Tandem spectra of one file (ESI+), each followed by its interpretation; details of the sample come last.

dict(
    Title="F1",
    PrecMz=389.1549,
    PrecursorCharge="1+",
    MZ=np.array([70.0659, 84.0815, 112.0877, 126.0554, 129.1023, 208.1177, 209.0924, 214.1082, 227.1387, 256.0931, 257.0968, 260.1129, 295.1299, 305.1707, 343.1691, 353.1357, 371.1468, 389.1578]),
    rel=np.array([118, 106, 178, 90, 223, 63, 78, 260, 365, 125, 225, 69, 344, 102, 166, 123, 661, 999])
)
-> Tentative composition C16H25N2O9+. This scan alone may not settle the call. Retention time: 4.5 min.
Fragment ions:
  389.1578 C16H25N2O9+ (precursor)
  371.1468 C16H23N2O8+ loss of H2O
  353.1357 C16H21N2O7+ loss of 2 H2O
  295.1299 C14H19N2O5+ loss of C2H6O4
  214.1082 C10H16NO4+
  209.0924 C10H13N2O3+
  129.1023 C6H13N2O+
  126.0554 C6H8NO2+
  84.0815 C5H10N+
  70.0659 C4H8N+

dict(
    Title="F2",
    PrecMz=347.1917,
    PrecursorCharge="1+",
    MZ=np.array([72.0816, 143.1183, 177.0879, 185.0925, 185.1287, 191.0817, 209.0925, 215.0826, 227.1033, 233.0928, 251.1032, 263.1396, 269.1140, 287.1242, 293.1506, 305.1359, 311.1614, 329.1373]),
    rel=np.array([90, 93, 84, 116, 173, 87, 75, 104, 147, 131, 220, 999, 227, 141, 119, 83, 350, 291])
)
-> Tentative composition C14H27N4O6+. Another ion of the same compound would help confirm this. Retention time: 4.6 min.

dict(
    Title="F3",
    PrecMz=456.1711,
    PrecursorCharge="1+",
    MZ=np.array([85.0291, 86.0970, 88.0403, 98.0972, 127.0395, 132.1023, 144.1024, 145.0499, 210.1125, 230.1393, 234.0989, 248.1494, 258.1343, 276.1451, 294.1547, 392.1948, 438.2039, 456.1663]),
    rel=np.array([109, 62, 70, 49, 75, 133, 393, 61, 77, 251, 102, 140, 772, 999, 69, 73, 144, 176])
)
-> Low-mass fragments fit 144.1024 C7H14NO2+, 132.1023 C6H14NO2+, 127.0395 C6H7O3+, 86.0970 C5H12N+, 85.0291 C4H5O2+. No confident formula. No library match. Retention time: 4.6 min.

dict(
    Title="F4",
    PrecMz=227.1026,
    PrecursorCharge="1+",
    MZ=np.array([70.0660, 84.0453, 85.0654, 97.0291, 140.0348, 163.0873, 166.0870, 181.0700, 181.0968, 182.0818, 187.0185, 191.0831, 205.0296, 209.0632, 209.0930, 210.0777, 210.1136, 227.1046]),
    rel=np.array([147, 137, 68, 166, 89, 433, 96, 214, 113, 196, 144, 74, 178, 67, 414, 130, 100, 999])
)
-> Ion C10H15N2O4+, likely [M+H]+ of C10H14N2O4; structure open. Likely class: Carboxylic acids and derivatives. Retention time: 4.5 min.
Fragment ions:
  227.1046 C10H15N2O4+ (precursor)
  210.0777 C10H12NO4+ loss of NH3
  209.0930 C10H13N2O3+ loss of H2O
  191.0831 C10H11N2O2+ loss of 2 H2O
  182.0818 C9H12NO3+ loss of CH3NO
  166.0870 C9H12NO2+ loss of CH3NO2
  163.0873 C9H11N2O+ loss of CH2O2 + H2O
  140.0348 C6H6NO3+ loss of C4H9NO
  97.0291 C5H5O2+
  85.0654 C5H9O+
  84.0453 C4H6NO+
  70.0660 C4H8N+

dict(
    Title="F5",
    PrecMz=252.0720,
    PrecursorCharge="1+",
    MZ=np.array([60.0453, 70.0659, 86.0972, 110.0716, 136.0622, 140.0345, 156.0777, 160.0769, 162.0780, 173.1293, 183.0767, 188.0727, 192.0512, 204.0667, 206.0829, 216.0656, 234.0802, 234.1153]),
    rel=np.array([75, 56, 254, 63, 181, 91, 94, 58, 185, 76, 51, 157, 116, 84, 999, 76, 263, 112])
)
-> Losses from the precursor: C2H4O2 to 192.0512. Low-mass fragments fit 162.0780 C7H8N5+, 156.0777 C6H10N3O2+, 136.0622 C5H6N5+, 110.0716 C5H8N3+. No confident formula. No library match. Retention time: 4.5 min.

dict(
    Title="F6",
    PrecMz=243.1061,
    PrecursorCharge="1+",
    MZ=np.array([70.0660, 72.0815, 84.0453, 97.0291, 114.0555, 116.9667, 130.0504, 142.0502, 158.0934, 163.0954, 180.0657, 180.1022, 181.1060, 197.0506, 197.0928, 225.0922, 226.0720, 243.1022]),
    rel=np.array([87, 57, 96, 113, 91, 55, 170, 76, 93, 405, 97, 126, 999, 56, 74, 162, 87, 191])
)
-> Tentative composition C11H16NO5+. What was isolated is the M+1 isotope of that ion. Retention time: 4.5 min.

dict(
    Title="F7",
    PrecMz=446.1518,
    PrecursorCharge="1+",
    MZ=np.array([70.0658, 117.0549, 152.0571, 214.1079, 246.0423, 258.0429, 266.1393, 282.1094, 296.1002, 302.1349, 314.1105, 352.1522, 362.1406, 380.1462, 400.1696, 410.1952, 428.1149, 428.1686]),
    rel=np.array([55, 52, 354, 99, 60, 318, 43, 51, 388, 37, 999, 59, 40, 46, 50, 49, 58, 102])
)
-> Ion C16H24N5O10+, likely [M+H]+ of C16H23N5O10; structure open. Likely class: Purine nucleosides. Retention time: 4.5 min.
Possible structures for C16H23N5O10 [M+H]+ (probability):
  O=C(CNc1nc2c(ncn2C2OC(CO)C(O)C2O)c(=O)[nH]1)C(O)C(O)C(O)CO (in silico) 11%
  something else 89%
Fragment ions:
  314.1105 C11H16N5O6+
  296.1002 C11H14N5O5+
  282.1094 C12H16N3O5+
  266.1393 C14H20NO4+
  214.1079 C10H16NO4+
  152.0571 C5H6N5O+
  117.0549 C5H9O3+
  70.0658 C4H8N+

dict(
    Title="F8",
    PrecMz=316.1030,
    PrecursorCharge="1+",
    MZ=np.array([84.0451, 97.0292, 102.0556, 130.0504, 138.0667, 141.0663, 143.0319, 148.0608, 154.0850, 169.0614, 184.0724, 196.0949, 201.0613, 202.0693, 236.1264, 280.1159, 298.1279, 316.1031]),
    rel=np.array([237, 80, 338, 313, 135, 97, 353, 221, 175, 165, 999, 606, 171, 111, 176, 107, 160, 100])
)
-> Low-mass fragments fit 169.0614 C7H9N2O3+, 148.0608 C5H10NO4+, 141.0663 C6H9N2O2+, 138.0667 C6H8N3O+, 130.0504 C5H8NO3+, 102.0556 C4H8NO2+, 97.0292 C5H5O2+, 84.0451 C4H6NO+. No confident formula. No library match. Retention time: 4.6 min.

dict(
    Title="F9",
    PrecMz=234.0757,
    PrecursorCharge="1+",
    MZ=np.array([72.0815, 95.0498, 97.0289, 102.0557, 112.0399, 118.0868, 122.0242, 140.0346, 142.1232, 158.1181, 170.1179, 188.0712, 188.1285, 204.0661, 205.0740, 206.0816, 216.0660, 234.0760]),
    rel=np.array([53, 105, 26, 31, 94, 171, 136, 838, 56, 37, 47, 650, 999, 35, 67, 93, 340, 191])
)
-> The ion is C12H12NO4+. Retention time: 4.6 min.
Fragment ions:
  234.0760 C12H12NO4+ (precursor)
  216.0660 C12H10NO3+ loss of H2O
  206.0816 C11H12NO3+ loss of CO
  188.0712 C11H10NO2+ loss of CH2O2
  140.0346 C6H6NO3+ loss of C6H6O
  122.0242 C6H4NO2+
  112.0399 C5H6NO2+
  95.0498 C6H7O+

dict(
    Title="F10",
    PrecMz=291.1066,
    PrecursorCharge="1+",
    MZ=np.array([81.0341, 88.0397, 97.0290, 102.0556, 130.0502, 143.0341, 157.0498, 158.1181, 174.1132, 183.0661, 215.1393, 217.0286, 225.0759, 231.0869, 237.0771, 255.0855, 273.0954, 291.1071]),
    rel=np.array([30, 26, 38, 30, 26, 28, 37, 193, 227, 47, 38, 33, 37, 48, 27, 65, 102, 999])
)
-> Losses from the precursor: 3 H2O to 237.0771, C2H4O2 to 231.0869. Low-mass fragments fit 130.0502 C5H8NO3+, 102.0556 C4H8NO2+, 97.0290 C5H5O2+, 88.0397 C3H6NO2+, 81.0341 C5H5O+. No confident formula. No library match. Retention time: 4.6 min.

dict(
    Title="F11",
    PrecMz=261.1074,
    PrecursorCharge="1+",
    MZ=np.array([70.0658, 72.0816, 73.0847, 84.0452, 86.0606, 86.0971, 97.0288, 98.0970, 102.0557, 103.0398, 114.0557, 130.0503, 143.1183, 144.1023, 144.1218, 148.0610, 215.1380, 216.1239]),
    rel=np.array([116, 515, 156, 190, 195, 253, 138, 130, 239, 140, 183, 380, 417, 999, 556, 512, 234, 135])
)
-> Low-mass fragments fit 148.0610 C5H10NO4+, 144.1023 C7H14NO2+, 143.1183 C7H15N2O+, 130.0503 C5H8NO3+, 114.0557 C5H8NO2+, 103.0398 C4H7O3+, 102.0557 C4H8NO2+, 98.0970 C6H12N+, 97.0288 C5H5O2+, 86.0971 C5H12N+, 86.0606 C4H8NO+, 84.0452 C4H6NO+, 70.0658 C4H8N+. No confident formula. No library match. Retention time: 4.5 min.

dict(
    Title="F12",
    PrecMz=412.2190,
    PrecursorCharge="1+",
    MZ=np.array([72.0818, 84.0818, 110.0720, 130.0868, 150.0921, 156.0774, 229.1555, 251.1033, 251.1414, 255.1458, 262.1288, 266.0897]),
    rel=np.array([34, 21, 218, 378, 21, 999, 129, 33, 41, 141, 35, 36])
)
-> Ion C18H30N5O6+, likely [M+H]+ of C18H29N5O6; structure open. Retention time: 4.5 min.
Fragment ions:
  255.1458 C11H19N4O3+
  229.1555 C11H21N2O3+
  156.0774 C6H10N3O2+
  130.0868 C6H12NO2+
  110.0720 C5H8N3+

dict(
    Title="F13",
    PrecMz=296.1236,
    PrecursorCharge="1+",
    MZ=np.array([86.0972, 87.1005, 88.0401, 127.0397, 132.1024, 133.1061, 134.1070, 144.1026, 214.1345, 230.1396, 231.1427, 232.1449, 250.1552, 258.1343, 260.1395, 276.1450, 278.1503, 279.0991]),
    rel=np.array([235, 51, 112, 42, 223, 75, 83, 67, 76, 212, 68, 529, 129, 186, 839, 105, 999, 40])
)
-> Low-mass fragments fit 144.1026 C7H14NO2+, 132.1024 C6H14NO2+, 88.0401 C3H6NO2+, 86.0972 C5H12N+. No confident formula. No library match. Retention time: 4.6 min.

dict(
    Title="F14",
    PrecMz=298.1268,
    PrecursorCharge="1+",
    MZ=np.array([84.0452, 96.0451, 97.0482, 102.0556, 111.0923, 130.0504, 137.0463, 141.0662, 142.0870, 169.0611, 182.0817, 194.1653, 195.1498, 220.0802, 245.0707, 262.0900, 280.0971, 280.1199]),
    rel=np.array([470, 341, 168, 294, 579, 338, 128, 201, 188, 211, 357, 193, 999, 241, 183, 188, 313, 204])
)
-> Losses from the precursor: C6H6 to 220.0802. Low-mass fragments fit 142.0870 C7H12NO2+, 141.0662 C6H9N2O2+, 137.0463 C5H5N4O+, 130.0504 C5H8NO3+, 111.0923 C6H11N2+, 102.0556 C4H8NO2+, 96.0451 C5H6NO+, 84.0452 C4H6NO+. No confident formula. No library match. Retention time: 4.5 min.

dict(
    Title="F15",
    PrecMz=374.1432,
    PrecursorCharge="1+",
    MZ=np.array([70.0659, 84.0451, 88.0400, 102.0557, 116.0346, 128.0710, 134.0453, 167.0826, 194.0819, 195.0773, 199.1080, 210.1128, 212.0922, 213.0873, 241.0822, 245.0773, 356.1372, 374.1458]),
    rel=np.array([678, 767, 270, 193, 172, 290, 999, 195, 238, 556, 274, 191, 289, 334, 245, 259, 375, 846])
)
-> Losses from the precursor: C6H10O5 to 212.0922, C6H12O6 to 194.0819. Low-mass fragments fit 167.0826 C8H11N2O2+, 128.0710 C6H10NO2+, 116.0346 C4H6NO3+, 102.0557 C4H8NO2+, 88.0400 C3H6NO2+, 84.0451 C4H6NO+, 70.0659 C4H8N+. No confident formula. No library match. Retention time: 4.5 min.

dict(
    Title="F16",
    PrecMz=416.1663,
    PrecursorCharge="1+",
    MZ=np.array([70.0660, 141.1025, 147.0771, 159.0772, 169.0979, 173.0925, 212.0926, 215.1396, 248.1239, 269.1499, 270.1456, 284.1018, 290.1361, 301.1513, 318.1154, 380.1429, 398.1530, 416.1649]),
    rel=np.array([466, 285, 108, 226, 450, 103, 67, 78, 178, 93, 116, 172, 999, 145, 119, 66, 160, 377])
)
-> Tentative composition C17H26N3O9+. Another ion of the same compound would help confirm this. Retention time: 4.5 min.
Fragment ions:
  416.1649 C17H26N3O9+ (precursor)
  290.1361 C11H20N3O6+
  284.1018 C12H16N2O6+•
  270.1456 C12H20N3O4+
  269.1499 C13H21N2O4+
  215.1396 C10H19N2O3+
  212.0926 C10H14NO4+
  173.0925 C7H13N2O3+
  169.0979 C8H13N2O2+
  159.0772 C6H11N2O3+
  147.0771 C5H11N2O3+
  141.1025 C7H13N2O+
  70.0660 C4H8N+

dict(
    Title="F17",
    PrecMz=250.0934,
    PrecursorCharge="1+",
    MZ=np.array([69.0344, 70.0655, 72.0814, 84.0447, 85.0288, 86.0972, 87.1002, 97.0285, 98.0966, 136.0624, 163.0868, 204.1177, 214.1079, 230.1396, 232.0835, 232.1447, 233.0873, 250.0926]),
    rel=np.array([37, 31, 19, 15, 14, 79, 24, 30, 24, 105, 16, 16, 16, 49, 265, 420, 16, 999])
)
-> Losses from the precursor: H2O to 232.0835. Low-mass fragments fit 136.0624 C5H6N5+, 98.0966 C6H12N+, 97.0285 C5H5O2+, 86.0972 C5H12N+, 70.0655 C4H8N+. No confident formula. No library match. Retention time: 4.5 min.

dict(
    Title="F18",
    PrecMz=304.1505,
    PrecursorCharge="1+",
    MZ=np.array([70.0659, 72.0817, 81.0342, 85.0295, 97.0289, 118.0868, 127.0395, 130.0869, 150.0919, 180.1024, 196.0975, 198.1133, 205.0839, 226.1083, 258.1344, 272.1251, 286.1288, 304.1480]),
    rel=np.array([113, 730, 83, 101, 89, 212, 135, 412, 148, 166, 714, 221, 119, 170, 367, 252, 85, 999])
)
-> Losses from the precursor: CH4O to 272.1251. Low-mass fragments fit 150.0919 C9H12NO+, 130.0869 C6H12NO2+, 127.0395 C6H7O3+, 118.0868 C5H12NO2+, 97.0289 C5H5O2+, 81.0342 C5H5O+, 70.0659 C4H8N+. No confident formula. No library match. Retention time: 4.5 min.

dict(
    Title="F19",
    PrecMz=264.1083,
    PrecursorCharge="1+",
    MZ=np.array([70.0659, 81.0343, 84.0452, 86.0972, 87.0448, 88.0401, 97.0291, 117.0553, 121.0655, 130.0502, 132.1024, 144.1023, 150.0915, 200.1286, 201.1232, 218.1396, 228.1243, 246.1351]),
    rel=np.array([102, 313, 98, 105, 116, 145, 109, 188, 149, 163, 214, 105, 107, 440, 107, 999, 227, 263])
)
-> Tentative composition C10H18NO7+. Another ion of the same compound would help confirm this. Retention time: 4.5 min.

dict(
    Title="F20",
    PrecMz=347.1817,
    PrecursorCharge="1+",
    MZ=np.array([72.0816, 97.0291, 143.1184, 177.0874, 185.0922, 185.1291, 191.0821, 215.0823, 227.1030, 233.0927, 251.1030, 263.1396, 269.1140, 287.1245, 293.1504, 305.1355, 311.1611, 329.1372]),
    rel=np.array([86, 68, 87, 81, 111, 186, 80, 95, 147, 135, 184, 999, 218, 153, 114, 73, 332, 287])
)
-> Losses from the precursor: 2 H2O to 311.1611, 3 H2O to 293.1504, C6H10O5 to 185.1291. Low-mass fragments fit 143.1184 C7H15N2O+, 97.0291 C5H5O2+, 72.0816 C4H10N+. Candidate ion formulas, none certain: C15H27N2O7+, score 0.15. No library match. Retention time: 4.6 min.

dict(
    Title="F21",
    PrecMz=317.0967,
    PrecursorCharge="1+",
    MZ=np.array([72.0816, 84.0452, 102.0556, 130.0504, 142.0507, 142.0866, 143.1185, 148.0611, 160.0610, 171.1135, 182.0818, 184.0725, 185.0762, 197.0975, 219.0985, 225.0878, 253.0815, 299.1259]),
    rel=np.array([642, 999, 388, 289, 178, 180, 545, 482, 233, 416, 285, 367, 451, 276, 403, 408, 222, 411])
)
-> Losses from the precursor: CH2O2 + H2O to 253.0815. Low-mass fragments fit 171.1135 C8H15N2O2+, 160.0610 C6H10NO4+, 148.0611 C5H10NO4+, 143.1185 C7H15N2O+, 142.0866 C7H12NO2+, 142.0507 C6H8NO3+, 130.0504 C5H8NO3+, 102.0556 C4H8NO2+, 84.0452 C4H6NO+, 72.0816 C4H10N+. Candidate ion formulas, none certain: C12H17N2O8+, score 0.25. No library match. Retention time: 4.5 min.

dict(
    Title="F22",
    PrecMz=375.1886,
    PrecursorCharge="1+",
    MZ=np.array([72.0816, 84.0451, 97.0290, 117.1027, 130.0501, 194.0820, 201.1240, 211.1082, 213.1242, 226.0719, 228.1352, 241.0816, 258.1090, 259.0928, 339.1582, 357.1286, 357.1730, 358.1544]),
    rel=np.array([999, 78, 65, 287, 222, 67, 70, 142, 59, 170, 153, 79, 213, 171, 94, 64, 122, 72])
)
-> Tentatively Val-Gln-Glu, CC(C)C(N)C(=O)NC(CCC(N)=O)C(=O)NC(CCC(=O)O)C(=O)O or a related isomer (C15H26N4O7, [M+H]+). Retention time: 4.6 min.
Fragment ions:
  259.0928 C10H15N2O6+
  258.1090 C10H16N3O5+
  228.1352 C10H18N3O3+
  226.0719 C10H12NO5+
  213.1242 C10H17N2O3+
  211.1082 C10H15N2O3+
  201.1240 C9H17N2O3+
  194.0820 C10H12NO3+
  130.0501 C5H8NO3+
  117.1027 C5H13N2O+
  97.0290 C5H5O2+
  84.0451 C4H6NO+
  72.0816 C4H10N+

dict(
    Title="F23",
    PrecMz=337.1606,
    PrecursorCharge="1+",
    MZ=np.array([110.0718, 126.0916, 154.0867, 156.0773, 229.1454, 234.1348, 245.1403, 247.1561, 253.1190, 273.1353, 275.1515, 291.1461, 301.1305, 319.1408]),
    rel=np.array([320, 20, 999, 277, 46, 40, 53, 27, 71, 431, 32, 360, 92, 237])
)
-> Ion C13H25N2O8+, likely [M+H]+ of C13H24N2O8; structure open. Retention time: 4.5 min.

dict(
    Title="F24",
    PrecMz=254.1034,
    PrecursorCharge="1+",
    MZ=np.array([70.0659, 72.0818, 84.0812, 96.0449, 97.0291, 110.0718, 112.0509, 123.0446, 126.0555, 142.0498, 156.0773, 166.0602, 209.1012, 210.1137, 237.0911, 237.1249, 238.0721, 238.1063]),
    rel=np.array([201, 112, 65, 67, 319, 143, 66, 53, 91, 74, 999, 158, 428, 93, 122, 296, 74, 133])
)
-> Low-mass fragments fit 126.0555 C6H8NO2+, 123.0446 C7H7O2+, 112.0509 C4H6N3O+, 110.0718 C5H8N3+, 97.0291 C5H5O2+, 96.0449 C5H6NO+, 84.0812 C5H10N+, 70.0659 C4H8N+. No confident formula. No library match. Retention time: 4.6 min.

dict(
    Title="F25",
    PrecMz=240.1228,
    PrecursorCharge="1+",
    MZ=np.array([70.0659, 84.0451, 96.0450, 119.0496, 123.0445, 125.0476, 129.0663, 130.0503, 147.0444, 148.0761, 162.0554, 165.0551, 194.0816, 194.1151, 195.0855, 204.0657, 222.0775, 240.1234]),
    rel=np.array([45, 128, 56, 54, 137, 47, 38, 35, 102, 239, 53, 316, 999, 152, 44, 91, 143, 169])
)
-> Tentatively 3-(4-hydroxyphenyl)-2-(2-hydroxypropylamino)propanoic acid, CC(O)CNC(Cc1ccc(O)cc1)C(=O)O or a related isomer (C12H17NO4, [M+H]+). Likely class: Carboxylic acids and derivatives. Retention time: 4.5 min.
Possible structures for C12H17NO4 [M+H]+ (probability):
  3-(4-hydroxyphenyl)-2-(2-hydroxypropylamino)propanoic acid, CC(O)CNC(Cc1ccc(O)cc1)C(=O)O 26%
  CC(CO)NC(Cc1ccc(O)cc1)C(=O)O 21%
  3-(4-hydroxyphenyl)-2-(3-hydroxypropylamino)propanoic acid, O=C(O)C(Cc1ccc(O)cc1)NCCCO 6%
  something else 47%
Fragment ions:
  240.1234 C12H18NO4+ (precursor)
  194.0816 C10H12NO3+ loss of C2H6O
  165.0551 C9H9O3+ loss of C3H9NO
  162.0554 C9H8NO2+ loss of C3H10O2
  148.0761 C9H10NO+ loss of C3H8O3
  147.0444 C9H7O2+ loss of C3H11NO2
  123.0445 C7H7O2+
  119.0496 C8H7O+
  96.0450 C5H6NO+
  84.0451 C4H6NO+
  70.0659 C4H8N+

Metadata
Source given for the study: cereal vinegar sediment (food)
Instrument: Q Exactive HF-X
Study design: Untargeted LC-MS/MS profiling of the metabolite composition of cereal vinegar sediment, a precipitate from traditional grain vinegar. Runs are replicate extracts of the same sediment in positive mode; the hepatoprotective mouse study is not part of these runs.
Run details: material: cereal vinegar sediment; method: positive mode, HSS T3, Q Exactive HF-X; extract: 80% methanol
Dataset: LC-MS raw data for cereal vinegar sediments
